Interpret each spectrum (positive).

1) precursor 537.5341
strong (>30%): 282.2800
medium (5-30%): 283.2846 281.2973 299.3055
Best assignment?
Tentatively N-[2-(hexadecanoylamino)ethyl]hexadecanamide, CCCCCCCCCCCCCCCC(=O)NCCNC(=O)CCCCCCCCCCCCCCC or a related isomer (C34H68N2O2, [M+H]+). This scan alone may not settle the call. (p = 0.70). Observed at 11.3 min.
Chance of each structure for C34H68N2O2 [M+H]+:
  N-[2-(hexadecanoylamino)ethyl]hexadecanamide, CCCCCCCCCCCCCCCC(=O)NCCNC(=O)CCCCCCCCCCCCCCC 70%
  something else 30%

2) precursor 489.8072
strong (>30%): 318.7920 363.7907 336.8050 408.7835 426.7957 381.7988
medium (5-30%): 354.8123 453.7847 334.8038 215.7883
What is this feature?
Likely inorganic or metal-containing ion. (p = 0.80). Observed at 12.1 min.

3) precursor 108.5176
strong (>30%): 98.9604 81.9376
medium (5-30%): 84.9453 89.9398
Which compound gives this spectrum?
Likely inorganic or metal-containing ion. This scan alone may not settle the call. (p = 0.71). Observed at 12.2 min.

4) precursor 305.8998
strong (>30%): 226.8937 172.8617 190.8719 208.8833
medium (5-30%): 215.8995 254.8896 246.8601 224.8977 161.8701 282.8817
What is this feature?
Likely inorganic or metal-containing ion. (p = 0.80). Observed at 12.3 min.

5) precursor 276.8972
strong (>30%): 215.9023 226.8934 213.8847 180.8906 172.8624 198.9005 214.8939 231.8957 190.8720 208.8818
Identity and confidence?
Likely inorganic or metal-containing ion. (p = 0.80). Observed at 12.4 min.

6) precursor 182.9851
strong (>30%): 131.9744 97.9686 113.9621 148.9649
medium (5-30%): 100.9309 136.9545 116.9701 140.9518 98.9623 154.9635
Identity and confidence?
Likely inorganic or metal-containing ion. (p = 0.80). Observed at 12.4 min.

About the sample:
Organism or sample type: Homo sapiens
Mass spectrometer: maXis
Sample metadata: extract: methanol-water (4:1); clinical group: healthy; material: breast milk; method: positive ESI, C18 RP-UPLC, maXis Impact, 10 uL injection
MassIVE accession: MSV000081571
